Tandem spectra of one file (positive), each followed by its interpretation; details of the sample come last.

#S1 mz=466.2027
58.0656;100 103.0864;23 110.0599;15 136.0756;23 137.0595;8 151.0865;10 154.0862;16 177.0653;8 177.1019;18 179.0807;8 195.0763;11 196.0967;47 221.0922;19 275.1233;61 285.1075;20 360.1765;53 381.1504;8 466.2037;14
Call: Candidate ion formulas, none certain: C18H32N3O11+, score 0.62. The first would be C18H31N3O11 as [M+H]+. If C18H32N3O11+: peaks explained: 381.1504 C14H25N2O10+, 360.1765 C15H26N3O7+, 285.1075 C12H17N2O6+, 275.1233 C11H19N2O6+, 221.0922 C11H13N2O3+, 196.0967 C10H14NO3+, 195.0763 C9H11N2O3+, 179.0807 C9H11N2O2+, 177.1019 C10H13N2O+, 177.0653 C9H9N2O2+, 154.0862 C8H12NO2+, 151.0865 C8H11N2O+, 137.0595 C8H9O2+, 136.0756 C8H10NO+, 110.0599 C6H8NO+, 103.0864 C4H11N2O+, 58.0656 C3H8N+. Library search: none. tR 0.3 min.

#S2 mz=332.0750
70.0653;5(C4H8N+) 72.0810;2 81.0336;17(C5H5O+) 84.0809;12(C5H10N+) 86.0964;2 128.0708;3 129.1021;3 130.0860;5(C6H12NO2+) 136.0617;100(C5H6N5+) 137.0651;2 192.0654;2 210.0761;7 314.0837;3
Call: Likely Deoxyadenosine monophosphate, Nc1ncnc2c1ncn2C1CC(O)C(COP(=O)(O)O)O1 or a close isomer (C10H14N5O6P, [M+H]+). Likely class: Purine nucleotides. Estimated probability 0.73. tR 0.4 min.
Ranked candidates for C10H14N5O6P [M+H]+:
  Deoxyadenosine monophosphate, Nc1ncnc2c1ncn2C1CC(O)C(COP(=O)(O)O)O1 0.37
  Nc1ncnc2c1ncn2C1CC(OP(=O)(O)O)C(CO)O1 0.09
  oxetanocin A 4-(dihydrogen phosphate), Nc1ncnc2c1ncn2C1OC(COP(=O)(O)O)C1CO 0.04
  other 0.50

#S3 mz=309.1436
70.0653;6(C4H8N+) 84.0808;12(C5H10N+) 88.0392;3 102.0912;100(C5H12NO+) 103.0946;2 122.0711;8 130.0863;5(C6H12NO2+) 146.0434;3 152.0705;3 164.0819;9 165.0850;4 180.1021;3 213.1237;6(C10H17N2O3+) 263.1022;15(C13H15N2O4+) 309.1445;32(C15H21N2O5+ (precursor))
Call: Ion formula probably C15H21N2O5+. This ion alone may not settle the call. Estimated probability 0.67. tR 0.4 min.

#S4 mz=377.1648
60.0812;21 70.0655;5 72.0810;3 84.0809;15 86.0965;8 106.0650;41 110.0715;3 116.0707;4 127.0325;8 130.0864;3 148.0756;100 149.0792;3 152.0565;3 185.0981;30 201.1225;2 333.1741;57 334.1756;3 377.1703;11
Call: Fragments with one fitting formula: 106.0650 C7H8N+, 86.0965 C5H12N+, 84.0809 C5H10N+, 60.0812 C3H10N+. Formula: undetermined. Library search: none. tR 0.5 min.

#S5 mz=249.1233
55.0547;15(C4H7+) 84.0809;100(C5H10N+) 94.0653;33(C6H8N+) 101.0597;40(C5H9O2+) 120.0810;14(C8H10N+) 130.0865;15(C6H12NO2+) 134.0964;28(C9H12N+) 136.0620;57(C7H8N2O+•) 137.0460;44 146.0964;35(C10H12N+) 148.1121;79(C10H14N+) 150.0553;12(C8H8NO2+) 151.0867;30(C8H11N2O+) 152.0703;81(C8H10NO2+) 154.0475;27 192.1017;54(C11H14NO2+) 233.0925;13(C12H13N2O3+) 233.1291;14
Call: Ion formula probably C13H17N2O3+. This ion alone may not settle the call. Estimated probability 0.60. tR 0.5 min.

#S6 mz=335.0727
84.0808;13(C5H10N+) 90.0549;10(C3H8NO2+) 100.0215;47(C4H6NS+) 101.0596;13(C5H9O2+) 118.0863;27(C5H12NO2+) 157.0430;8(C6H9N2OS+) 169.0431;10(C7H9N2OS+) 171.0583;17(C7H11N2OS+) 192.0654;16(C10H10NO3+) 199.0530;26(C8H11N2O2S+) 217.0643;41(C8H13N2O3S+) 227.0307;72(C9H11N2OS2+) 242.0714;34(C10H14N2O3S+•) 243.0797;30(C10H15N2O3S+) 281.0401;8(C12H13N2O2S2+) 299.0510;49(C12H15N2O3S2+) 317.0623;23(C12H17N2O4S2+) 335.0725;100(C12H19N2O5S2+ (precursor))
Call: Ion formula probably C12H19N2O5S2+. Estimated probability 0.70. tR 0.5 min.

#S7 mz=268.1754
55.0547;41(C4H7+) 69.0450;31 70.0654;30(C4H8N+) 83.0492;22(C5H7O+) 84.0808;49(C5H10N+) 87.0439;30(C4H7O2+) 101.0596;77(C5H9O2+) 108.0804;11(C7H10N+) 112.0756;21(C6H10NO+) 120.0809;10(C8H10N+) 130.0860;31(C6H12NO2+) 136.0619;76 150.0550;12 154.0859;21(C8H12NO2+) 168.0653;100 169.0968;68 222.1114;9 250.1065;25
Call: Ion formula probably C11H26NO6+. This ion alone may not settle the call. Estimated probability 0.76. tR 0.6 min.

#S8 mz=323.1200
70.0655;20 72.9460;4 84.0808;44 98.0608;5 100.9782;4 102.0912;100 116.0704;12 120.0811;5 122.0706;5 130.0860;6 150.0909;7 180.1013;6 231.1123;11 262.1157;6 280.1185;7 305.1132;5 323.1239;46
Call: Fragments with one fitting formula: 150.0909 C9H12NO+, 130.0860 C6H12NO2+, 120.0811 C8H10N+, 116.0704 C5H10NO2+, 102.0912 C5H12NO+, 84.0808 C5H10N+, 70.0655 C4H8N+. Candidate ion formulas, none certain: C13H20N2NaO6+, score 0.14; C10H19N4O8+, score 0.09. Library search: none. tR 0.6 min.

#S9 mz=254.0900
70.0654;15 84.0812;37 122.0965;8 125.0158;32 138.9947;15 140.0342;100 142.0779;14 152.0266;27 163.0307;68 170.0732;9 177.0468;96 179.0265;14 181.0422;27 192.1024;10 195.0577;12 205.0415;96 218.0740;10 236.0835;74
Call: Fragments with one fitting formula: 122.0965 C8H12N+, 84.0812 C5H10N+, 70.0654 C4H8N+. Formula: undetermined. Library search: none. tR 0.7 min.

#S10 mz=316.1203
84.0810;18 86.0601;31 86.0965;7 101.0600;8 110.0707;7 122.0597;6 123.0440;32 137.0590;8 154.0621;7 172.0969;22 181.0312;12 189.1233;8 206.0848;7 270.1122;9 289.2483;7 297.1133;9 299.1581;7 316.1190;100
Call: Fragments with one fitting formula: 172.0969 C8H14NO3+, 123.0440 C7H7O2+, 122.0597 C7H8NO+, 110.0707 C5H8N3+, 101.0600 C5H9O2+, 86.0965 C5H12N+, 86.0601 C4H8NO+, 84.0810 C5H10N+. Candidate ion formulas, none certain: C14H22NO5S+, score 0.38. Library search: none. tR 0.8 min.

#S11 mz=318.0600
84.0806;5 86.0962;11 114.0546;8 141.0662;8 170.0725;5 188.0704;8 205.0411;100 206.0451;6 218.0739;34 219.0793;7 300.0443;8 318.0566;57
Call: Fragments with one fitting formula: 141.0662 C6H9N2O2+, 114.0546 C5H8NO2+, 86.0962 C5H12N+, 84.0806 C5H10N+. Formula: undetermined. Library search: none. tR 0.9 min.

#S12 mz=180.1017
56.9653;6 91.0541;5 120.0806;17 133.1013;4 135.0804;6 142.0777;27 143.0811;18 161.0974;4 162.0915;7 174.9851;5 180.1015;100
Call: Likely formula C10H13NO2 ([M+H]+, ion C10H14NO2+). tR 1.9 min.

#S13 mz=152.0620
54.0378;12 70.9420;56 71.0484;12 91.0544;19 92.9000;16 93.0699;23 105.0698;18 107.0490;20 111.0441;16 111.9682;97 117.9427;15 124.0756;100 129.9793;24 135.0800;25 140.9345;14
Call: Formula: undetermined. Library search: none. tR 2.0 min.

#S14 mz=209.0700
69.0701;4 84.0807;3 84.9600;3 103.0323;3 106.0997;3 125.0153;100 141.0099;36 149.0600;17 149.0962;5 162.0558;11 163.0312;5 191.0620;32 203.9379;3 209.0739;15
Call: Likely calcium adduct ion: CaC7H16NO2Na+. Estimated probability 0.52. tR 2.1 min.

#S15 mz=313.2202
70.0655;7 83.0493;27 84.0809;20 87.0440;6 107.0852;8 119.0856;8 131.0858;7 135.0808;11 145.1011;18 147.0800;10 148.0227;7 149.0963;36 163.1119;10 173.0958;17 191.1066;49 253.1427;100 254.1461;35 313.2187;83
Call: Likely formula C17H30NO4 ([M]+, ion C17H30NO4+). What was isolated is the M+1 isotope of that ion. Estimated probability 0.81. tR 2.1 min.

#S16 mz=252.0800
81.0340;3 84.0812;3 86.0602;8(C4H8NO+) 130.1648;2 175.0299;3 185.0599;12(C9H12ClNO+•) 186.0672;11(C9H13ClNO+) 193.0413;47(C11H10ClO+) 221.0362;100(C12H10ClO2+) 222.0398;3 224.0799;2 234.0676;2 252.0788;30(C13H15ClNO2+ (precursor))
Call: Ion formula probably C13H15ClNO2+. Estimated probability 0.63. tR 2.1 min.

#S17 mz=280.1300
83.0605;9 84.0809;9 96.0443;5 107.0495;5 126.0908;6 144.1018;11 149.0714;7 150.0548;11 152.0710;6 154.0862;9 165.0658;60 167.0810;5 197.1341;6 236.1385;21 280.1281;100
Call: Fragments with one fitting formula: 154.0862 C8H12NO2+, 152.0710 C8H10NO2+, 144.1018 C7H14NO2+, 107.0495 C7H7O+, 96.0443 C5H6NO+, 84.0809 C5H10N+, 83.0605 C4H7N2+. Formula: undetermined. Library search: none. tR 2.2 min.

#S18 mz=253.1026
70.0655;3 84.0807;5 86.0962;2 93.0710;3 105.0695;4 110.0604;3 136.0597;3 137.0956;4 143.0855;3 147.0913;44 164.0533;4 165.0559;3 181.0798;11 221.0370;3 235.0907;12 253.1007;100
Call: Fragments with one fitting formula: 143.0855 C11H11+, 110.0604 C6H8NO+, 70.0655 C4H8N+. Formula: undetermined. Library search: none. tR 2.2 min.

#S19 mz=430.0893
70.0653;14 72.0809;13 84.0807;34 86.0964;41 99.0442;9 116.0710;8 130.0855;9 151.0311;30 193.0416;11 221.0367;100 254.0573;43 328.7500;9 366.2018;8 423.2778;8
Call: Precursor loses C6H8O6 to 254.0573. Fragments with one fitting formula: 116.0710 C5H10NO2+, 99.0442 C5H7O2+, 86.0964 C5H12N+, 84.0807 C5H10N+, 72.0809 C4H10N+, 70.0653 C4H8N+. Candidate ion formulas, none certain: C17H21NO10P+, score 0.28; C18H21ClNO9+, score 0.21. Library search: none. tR 2.2 min.

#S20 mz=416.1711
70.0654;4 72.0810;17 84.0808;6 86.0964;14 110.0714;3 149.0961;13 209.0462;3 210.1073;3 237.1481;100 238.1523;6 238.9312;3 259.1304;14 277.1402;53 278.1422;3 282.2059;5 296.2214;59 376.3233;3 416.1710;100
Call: Fragments with one fitting formula: 149.0961 C10H13O+, 86.0964 C5H12N+, 84.0808 C5H10N+, 72.0810 C4H10N+. Formula: undetermined. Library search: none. tR 2.2 min.

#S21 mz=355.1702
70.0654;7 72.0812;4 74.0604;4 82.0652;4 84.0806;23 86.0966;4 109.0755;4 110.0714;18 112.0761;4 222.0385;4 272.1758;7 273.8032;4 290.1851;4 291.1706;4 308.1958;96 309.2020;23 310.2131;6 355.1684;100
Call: Fragments with one fitting formula: 110.0714 C5H8N3+, 84.0806 C5H10N+, 70.0654 C4H8N+. Formula: undetermined. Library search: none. tR 2.3 min.

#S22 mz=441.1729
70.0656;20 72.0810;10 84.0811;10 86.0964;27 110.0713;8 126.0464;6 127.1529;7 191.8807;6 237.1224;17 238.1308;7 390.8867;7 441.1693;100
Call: Fragments with one fitting formula: 110.0713 C5H8N3+, 86.0964 C5H12N+, 84.0811 C5H10N+, 72.0810 C4H10N+, 70.0656 C4H8N+. Formula: undetermined. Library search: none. tR 2.3 min.

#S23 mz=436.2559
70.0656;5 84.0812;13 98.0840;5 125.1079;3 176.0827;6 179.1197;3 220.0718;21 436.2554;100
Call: Fragments with one fitting formula: 84.0812 C5H10N+, 70.0656 C4H8N+. Formula: undetermined. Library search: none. tR 2.3 min.

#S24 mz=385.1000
76.0218;4(C2H6NS+) 84.0444;18(C4H6NO+) 88.0393;7(C3H6NO2+) 122.0268;31(C3H8NO2S+) 130.0498;86(C5H8NO3+) 138.0103;10(C7H5ClN+) 142.0772;6 146.0264;4(C5H8NO2S+) 164.0374;16(C5H10NO3S+) 169.0647;6 170.0726;16(C9H13ClN+) 177.0463;15(C11H10Cl+) 187.0304;7 204.0573;43(C12H11ClN+) 205.0414;100(C12H10ClO+) 206.0446;8 222.0679;7(C12H13ClNO+) 385.0978;8(C17H22ClN2O4S+ (precursor))
Call: Ion formula probably C17H22ClN2O4S+. Estimated probability 0.73. tR 2.4 min.

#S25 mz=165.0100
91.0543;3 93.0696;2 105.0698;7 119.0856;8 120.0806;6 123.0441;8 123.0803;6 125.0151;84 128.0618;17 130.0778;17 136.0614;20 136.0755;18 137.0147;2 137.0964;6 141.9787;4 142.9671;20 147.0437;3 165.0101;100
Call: Ion formula probably C9H6ClO+. tR 2.4 min.

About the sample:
Organism: Mus musculus
MS platform: Q Exactive
Material: stool
Extract: methanol-water (1:1)
Sleep: ad libitum
Latitude and longitude as deposited: 42.06 N, 87.67 W
Method: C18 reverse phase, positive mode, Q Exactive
Strain: C57BL/6N
Time: surgery
Treatment: MV
Title: ONR Primary - Stool
Keywords: sleep, GNPS, ONR, Stool, Metabolomics
